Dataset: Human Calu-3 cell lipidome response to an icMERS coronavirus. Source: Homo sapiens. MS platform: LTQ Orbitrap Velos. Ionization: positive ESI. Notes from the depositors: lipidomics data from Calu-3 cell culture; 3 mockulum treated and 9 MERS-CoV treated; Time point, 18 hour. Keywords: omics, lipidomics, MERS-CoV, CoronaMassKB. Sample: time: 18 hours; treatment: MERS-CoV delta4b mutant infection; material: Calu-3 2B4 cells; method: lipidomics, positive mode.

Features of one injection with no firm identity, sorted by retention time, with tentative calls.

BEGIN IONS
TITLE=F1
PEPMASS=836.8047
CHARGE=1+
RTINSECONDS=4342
537.549 33
551.603 5
563.577 100 C38H75O2+
565.590 5 C38H77O2+
577.600 10
591.611 5
819.688 29
END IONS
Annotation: Best ion formula, uncertain: C53H106NO5+. Estimated probability 0.87.

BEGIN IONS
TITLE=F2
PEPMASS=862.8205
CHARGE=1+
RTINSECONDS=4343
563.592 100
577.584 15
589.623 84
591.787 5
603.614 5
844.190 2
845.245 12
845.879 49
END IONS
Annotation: Best ion formula, uncertain: C55H108NO5+. This scan alone may not settle the call.

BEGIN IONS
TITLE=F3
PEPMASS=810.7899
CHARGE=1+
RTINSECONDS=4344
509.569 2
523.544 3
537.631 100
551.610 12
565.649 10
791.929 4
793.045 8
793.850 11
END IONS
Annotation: Best ion formula, uncertain: C51H104NO5+.

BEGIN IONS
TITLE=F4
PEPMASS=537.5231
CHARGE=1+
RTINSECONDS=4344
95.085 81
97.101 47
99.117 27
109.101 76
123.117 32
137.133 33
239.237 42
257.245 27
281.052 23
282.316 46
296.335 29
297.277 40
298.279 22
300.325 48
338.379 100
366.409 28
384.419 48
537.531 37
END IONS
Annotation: Small ions: 137.133 C10H17+, 123.117 C9H15+, 109.101 C8H13+, 99.117 C7H15+, 97.101 C7H13+, 95.085 C7H11+.

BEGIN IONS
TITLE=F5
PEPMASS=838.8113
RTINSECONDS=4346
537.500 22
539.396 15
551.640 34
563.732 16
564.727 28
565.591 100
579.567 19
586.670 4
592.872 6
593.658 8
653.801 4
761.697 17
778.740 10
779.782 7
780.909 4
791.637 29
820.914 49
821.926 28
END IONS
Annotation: Best ion formula, uncertain: C53H106NO5+. What was isolated is the M+2 isotope of that ion.

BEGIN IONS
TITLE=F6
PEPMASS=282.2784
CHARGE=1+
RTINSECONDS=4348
95.085 9 C7H11+ loss of C11H25NO
97.101 13 C7H13+ loss of C11H23NO
100.076 6 C5H10NO+ loss of C13H26
109.101 7 C8H13+ loss of C10H23NO
111.080 5 C7H11O+ loss of C11H25N
111.117 10 C8H15+ loss of C10H21NO
114.091 11 C6H12NO+ loss of C12H24
121.101 7 C9H13+ loss of C9H23NO
128.107 9 C7H14NO+ loss of C11H22
135.117 12 C10H15+ loss of C8H21NO
139.112 5 C9H15O+ loss of C9H21N
142.123 6 C8H16NO+ loss of C10H20
149.132 12 C11H17+ loss of C7H19NO
156.138 5 C9H18NO+ loss of C9H18
163.148 6
247.242 34 C18H31+ loss of H2O + NH3
265.253 32 C18H33O+ loss of NH3
282.279 100 precursor
END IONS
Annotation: A weak lead: FA 18:1 amide, C18H35NO, [M+H]+. Estimated probability 0.61.

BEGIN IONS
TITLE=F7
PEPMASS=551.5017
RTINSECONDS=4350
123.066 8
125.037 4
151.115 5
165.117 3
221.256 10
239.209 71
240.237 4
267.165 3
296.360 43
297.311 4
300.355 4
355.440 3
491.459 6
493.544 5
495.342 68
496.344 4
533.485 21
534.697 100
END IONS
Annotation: Composition C35H67O4+; not identified further. This scan alone may not settle the call.

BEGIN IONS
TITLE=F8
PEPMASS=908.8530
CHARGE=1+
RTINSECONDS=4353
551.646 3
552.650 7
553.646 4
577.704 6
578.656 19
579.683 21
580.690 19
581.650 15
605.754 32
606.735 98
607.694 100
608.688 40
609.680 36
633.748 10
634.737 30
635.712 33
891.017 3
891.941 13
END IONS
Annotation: Best ion formula, uncertain: C57H112NO6+. What was isolated is the M+2 isotope of that ion.

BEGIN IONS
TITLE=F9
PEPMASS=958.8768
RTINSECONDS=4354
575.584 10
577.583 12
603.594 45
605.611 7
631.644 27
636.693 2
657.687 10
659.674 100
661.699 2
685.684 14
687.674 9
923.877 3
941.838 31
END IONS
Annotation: Best ion formula, uncertain: C61H116NO6+.

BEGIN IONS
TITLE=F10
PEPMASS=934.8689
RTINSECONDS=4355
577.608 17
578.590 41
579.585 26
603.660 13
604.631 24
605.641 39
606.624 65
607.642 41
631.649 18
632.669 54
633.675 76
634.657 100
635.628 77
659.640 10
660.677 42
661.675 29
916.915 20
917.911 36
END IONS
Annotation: Best ion formula, uncertain: C59H114NO6+. What was isolated is the M+2 isotope of that ion.

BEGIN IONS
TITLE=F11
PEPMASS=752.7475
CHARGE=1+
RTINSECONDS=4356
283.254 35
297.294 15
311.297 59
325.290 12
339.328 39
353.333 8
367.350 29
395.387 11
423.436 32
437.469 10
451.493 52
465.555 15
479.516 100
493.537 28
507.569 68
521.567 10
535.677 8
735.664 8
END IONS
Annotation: Best ion formula, uncertain: C48H98NO4+. This scan alone may not settle the call.

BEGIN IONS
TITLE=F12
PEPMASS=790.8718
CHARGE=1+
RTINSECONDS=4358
296.332 1 C20H42N+
506.566 1 C35H72N+
520.582 1 C36H74N+
534.597 10 C37H76N+
535.601 3
538.592 1 C36H76NO+
562.629 1 C39H80N+
772.864 3 C54H110N+ loss of H2O
773.868 2
790.873 100 precursor
END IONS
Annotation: [M+H]+ of C54H111NO; a weak lead is N,N-dioctadecyloctadecan-1-amine oxide, CCCCCCCCCCCCCCCCCC[N+]([O-])(CCCCCCCCCCCCCCCCCC)CCCCCCCCCCCCCCCCCC or something close to it. Estimated probability 0.60.
Candidates for C54H111NO [M+H]+, with the chance of each: 60% N,N-dioctadecyloctadecan-1-amine oxide, CCCCCCCCCCCCCCCCCC[N+]([O-])(CCCCCCCCCCCCCCCCCC)CCCCCCCCCCCCCCCCCC; 40% other

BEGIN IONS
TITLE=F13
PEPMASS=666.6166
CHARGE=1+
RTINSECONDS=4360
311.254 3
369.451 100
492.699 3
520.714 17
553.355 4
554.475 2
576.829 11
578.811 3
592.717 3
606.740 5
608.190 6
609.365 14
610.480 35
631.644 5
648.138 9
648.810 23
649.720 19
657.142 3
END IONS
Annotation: Best ion formula, uncertain: C45H80NO2+. This scan alone may not settle the call.

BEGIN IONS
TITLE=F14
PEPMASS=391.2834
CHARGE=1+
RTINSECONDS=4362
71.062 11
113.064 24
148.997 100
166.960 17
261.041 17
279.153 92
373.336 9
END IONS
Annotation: Best ion formula, uncertain: C24H39O4+. Some main peaks are unassigned, so the spectrum may be mixed.

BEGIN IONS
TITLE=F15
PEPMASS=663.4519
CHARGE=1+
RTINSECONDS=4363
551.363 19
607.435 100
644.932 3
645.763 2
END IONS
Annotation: Composition C42H64O4P+; not identified further. This scan alone may not settle the call. Some main peaks are unassigned, so the spectrum may be mixed.

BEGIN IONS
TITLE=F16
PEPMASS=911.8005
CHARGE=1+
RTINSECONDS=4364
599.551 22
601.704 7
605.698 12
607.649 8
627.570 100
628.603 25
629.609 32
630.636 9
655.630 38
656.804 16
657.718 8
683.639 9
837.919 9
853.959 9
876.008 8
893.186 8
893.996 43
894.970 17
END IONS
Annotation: Best ion formula, uncertain: C57H108NaO6+. This scan alone may not settle the call.

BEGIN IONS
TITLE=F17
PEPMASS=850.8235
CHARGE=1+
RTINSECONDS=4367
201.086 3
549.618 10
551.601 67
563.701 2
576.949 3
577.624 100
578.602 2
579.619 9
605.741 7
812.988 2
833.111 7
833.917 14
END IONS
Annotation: Best ion formula, uncertain: C54H108NO5+. This scan alone may not settle the call.

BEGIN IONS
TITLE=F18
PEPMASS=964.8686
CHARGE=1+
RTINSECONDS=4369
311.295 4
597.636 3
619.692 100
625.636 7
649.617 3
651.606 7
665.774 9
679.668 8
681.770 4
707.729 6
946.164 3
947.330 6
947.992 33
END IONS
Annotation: Best ion formula, uncertain: C63H114NO5+. This scan alone may not settle the call.

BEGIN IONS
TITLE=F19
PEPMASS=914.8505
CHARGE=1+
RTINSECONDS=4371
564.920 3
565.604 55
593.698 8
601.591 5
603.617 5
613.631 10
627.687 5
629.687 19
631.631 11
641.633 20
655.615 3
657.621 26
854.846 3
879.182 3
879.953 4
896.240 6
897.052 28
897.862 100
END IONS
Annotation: Best ion formula, uncertain: C59H112NO5+. This scan alone may not settle the call.

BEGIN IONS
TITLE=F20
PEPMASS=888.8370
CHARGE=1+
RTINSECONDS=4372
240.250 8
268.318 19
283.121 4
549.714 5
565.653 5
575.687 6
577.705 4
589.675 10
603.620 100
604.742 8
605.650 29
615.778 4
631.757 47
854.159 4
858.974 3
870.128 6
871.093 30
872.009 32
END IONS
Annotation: Best ion formula, uncertain: C57H110NO5+. This scan alone may not settle the call.

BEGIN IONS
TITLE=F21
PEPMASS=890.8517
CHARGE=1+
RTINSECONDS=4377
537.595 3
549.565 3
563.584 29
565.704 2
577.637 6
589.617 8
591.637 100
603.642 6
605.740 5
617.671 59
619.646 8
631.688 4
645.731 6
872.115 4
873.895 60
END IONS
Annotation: Best ion formula, uncertain: C57H112NO5+. Some main peaks are unassigned, so the spectrum may be mixed.

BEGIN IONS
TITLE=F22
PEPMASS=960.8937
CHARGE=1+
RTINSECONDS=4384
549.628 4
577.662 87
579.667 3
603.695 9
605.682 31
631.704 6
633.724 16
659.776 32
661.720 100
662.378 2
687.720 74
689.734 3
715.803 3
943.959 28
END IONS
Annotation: Composition C61H118NO6+; not identified further.

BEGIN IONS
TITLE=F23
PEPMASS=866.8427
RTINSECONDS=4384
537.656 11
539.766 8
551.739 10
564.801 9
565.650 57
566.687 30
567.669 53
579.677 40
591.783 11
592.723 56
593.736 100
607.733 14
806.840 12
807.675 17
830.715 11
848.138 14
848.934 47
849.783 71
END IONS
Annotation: Best ion formula, uncertain: C55H110NO5+. What was isolated is the M+2 isotope of that ion.

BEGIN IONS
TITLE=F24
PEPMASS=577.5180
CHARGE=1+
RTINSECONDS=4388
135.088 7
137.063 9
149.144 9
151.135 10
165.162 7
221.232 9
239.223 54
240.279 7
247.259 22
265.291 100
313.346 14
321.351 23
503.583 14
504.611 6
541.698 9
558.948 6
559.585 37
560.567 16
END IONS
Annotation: Best ion formula, uncertain: C37H69O4+. This scan alone may not settle the call.

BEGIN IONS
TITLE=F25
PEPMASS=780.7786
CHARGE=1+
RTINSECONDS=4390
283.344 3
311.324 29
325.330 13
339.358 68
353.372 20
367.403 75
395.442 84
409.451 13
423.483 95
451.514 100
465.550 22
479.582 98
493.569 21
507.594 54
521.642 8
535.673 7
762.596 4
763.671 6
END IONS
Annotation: Best ion formula, uncertain: C50H102NO4+. This scan alone may not settle the call.
